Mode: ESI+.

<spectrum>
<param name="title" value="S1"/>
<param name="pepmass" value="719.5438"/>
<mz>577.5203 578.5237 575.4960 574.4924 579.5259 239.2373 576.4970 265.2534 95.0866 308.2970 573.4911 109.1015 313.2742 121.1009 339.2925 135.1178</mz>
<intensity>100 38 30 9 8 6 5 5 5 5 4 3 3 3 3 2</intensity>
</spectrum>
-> Tentative composition C39H77NO8P+. Class: Glycerophospholipids. The selected precursor is its M+1 isotope peak. Confidence 0.88. It comes off at 10.7 min.

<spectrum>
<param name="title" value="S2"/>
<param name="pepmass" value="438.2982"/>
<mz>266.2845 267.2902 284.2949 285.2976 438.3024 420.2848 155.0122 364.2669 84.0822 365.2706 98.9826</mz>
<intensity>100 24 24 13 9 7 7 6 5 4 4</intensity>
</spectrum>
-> A weak lead: LPE O-16:1, C21H44NO6P, [M+H]+. Another ion of the same compound would help confirm this. Confidence 0.59. It comes off at 7.3 min.
Peaks: 266.2845 C18H36N+; 284.2949 C18H38NO+; 438.3024 C21H45NO6P+ (precursor)

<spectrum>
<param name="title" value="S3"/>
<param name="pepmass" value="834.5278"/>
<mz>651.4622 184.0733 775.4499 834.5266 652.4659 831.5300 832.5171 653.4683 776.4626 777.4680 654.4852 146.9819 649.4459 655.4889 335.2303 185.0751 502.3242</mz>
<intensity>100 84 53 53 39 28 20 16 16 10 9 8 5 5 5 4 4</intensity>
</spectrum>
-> Tentative composition C44H78NNaO10P+. Class: Glycerophospholipids. Confidence 0.58. It comes off at 9.0 min.
Peaks: 146.9819 C2H5NaO4P+; 776.4626 C41H70NaO10P+•; 777.4680 C41H71NaO10P+ loss of C3H7N; 834.5266 C44H78NNaO10P+ (precursor)

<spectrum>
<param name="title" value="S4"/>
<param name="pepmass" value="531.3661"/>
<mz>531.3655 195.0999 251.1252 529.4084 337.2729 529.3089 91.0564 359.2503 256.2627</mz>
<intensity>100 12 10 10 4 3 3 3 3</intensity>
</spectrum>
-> Tentative composition C30H52NaO6+. It comes off at 9.4 min.
Peaks: 195.0999 C9H16NaO3+; 251.1252 C12H20NaO4+; 337.2729 C19H38NaO3+; 531.3655 C30H52NaO6+ (precursor)

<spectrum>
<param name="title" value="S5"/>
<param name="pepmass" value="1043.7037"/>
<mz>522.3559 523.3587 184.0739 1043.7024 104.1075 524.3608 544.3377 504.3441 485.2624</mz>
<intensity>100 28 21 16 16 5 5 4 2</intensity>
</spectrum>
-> Composition C52H105N2O14P2+; not identified further. Some main peaks are unassigned, so the spectrum may be mixed. It comes off at 7.3 min.

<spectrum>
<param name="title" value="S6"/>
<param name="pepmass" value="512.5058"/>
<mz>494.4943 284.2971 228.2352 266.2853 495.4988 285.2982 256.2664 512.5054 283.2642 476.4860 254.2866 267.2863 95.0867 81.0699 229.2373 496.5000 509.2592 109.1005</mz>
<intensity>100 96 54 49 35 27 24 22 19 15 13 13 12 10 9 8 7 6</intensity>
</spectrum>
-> Tentative composition C32H66NO3+. A better scan would help confirm this. It comes off at 11.0 min.

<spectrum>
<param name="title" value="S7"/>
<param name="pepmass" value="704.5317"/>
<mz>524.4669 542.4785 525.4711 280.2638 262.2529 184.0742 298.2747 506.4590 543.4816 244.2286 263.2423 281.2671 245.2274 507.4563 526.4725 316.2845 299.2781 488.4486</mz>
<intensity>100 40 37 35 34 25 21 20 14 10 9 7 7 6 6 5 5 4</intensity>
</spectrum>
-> A weak lead: HexCer 32:1;O4, C38H73NO10, [M+H]+. Confidence 0.67. It comes off at 9.1 min.
Peaks: 184.0742 C9H12O4+•; 244.2286 C14H30NO2+; 245.2274 C18H29+; 262.2529 C18H32N+; 280.2638 C18H34NO+; 298.2747 C18H36NO2+; 316.2845 C18H38NO3+; 506.4590 C32H60NO3+; 507.4563 C36H59O+; 524.4669 C32H62NO4+; 542.4785 C32H64NO5+

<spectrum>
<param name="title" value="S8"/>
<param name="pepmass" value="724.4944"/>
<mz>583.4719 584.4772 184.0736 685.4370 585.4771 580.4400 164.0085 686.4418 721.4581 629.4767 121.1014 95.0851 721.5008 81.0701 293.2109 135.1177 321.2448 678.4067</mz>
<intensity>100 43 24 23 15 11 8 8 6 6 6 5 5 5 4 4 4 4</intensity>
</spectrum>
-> Composition C40H71NO8P+; not identified further. It comes off at 9.9 min.

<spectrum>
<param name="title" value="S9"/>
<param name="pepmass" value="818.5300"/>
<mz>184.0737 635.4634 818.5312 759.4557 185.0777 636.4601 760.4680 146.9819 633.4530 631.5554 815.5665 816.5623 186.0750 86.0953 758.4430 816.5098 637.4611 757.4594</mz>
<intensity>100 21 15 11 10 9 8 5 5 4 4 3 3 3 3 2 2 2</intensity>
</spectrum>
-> Tentative composition C44H78NNaO9P+. Confidence 0.83. It comes off at 9.0 min.
Peaks: 146.9819 C2H5NaO4P+; 633.4530 C41H61O5+; 635.4634 C32H69NaO8P+; 818.5312 C44H78NNaO9P+ (precursor)

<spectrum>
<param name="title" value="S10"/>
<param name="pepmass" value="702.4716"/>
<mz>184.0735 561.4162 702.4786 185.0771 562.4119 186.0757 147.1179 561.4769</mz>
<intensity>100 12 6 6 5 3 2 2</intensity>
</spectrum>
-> Probably PS O-31:3, C37H68NO9P, as [M+H]+. Confidence 0.70. It comes off at 8.4 min.
Peaks: 184.0735 C5H15NO4P+; 561.4162 C34H57O6+; 562.4119 C33H56NO6+; 702.4786 C37H69NO9P+ (precursor)

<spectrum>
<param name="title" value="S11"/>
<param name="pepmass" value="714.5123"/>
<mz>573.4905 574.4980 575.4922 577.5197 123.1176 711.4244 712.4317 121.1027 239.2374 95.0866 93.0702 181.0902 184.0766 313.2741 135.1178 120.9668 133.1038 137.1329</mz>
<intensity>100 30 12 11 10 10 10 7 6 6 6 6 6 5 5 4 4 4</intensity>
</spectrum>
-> By mass alone: 123.1176 C9H15+, 93.0702 C7H9+. It comes off at 11.8 min.

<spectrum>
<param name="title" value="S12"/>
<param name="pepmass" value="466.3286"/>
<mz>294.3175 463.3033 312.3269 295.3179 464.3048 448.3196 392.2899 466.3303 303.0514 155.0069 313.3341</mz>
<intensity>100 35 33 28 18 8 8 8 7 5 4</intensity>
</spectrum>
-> Tentative composition C23H49NO6P+. A better scan would help confirm this. It comes off at 7.8 min.

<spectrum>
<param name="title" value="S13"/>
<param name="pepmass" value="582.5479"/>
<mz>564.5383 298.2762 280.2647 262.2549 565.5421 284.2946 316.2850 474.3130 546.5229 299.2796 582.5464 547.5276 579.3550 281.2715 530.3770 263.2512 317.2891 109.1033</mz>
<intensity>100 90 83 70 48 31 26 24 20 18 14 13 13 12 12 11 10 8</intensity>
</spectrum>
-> Composition C36H72NO4+; not identified further. It comes off at 11.3 min.

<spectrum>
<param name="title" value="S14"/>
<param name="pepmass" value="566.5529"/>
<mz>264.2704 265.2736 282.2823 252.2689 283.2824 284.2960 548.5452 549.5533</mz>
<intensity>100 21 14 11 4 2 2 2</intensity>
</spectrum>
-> Tentative composition C36H72NO3+. Another ion of the same compound would help confirm this. It comes off at 12.1 min.

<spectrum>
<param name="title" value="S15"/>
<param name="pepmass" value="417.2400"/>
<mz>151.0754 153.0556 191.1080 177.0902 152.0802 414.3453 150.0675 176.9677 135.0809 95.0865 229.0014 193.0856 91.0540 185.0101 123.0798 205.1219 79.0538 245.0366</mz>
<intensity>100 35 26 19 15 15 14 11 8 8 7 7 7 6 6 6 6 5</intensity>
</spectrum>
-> By mass alone: 135.0809 C9H11O+, 91.0540 C7H7+, 79.0538 C6H7+. It comes off at 10.5 min.

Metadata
Source given for the study: food metagenome
Instrument: maXis
Preparation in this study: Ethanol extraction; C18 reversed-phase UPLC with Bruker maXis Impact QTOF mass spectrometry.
Material: food
Extract: ethanol
Method: C18 RP-UPLC, Bruker maXis Impact QTOF
Title: ONR - Human Diet - QTOF
Keywords: food
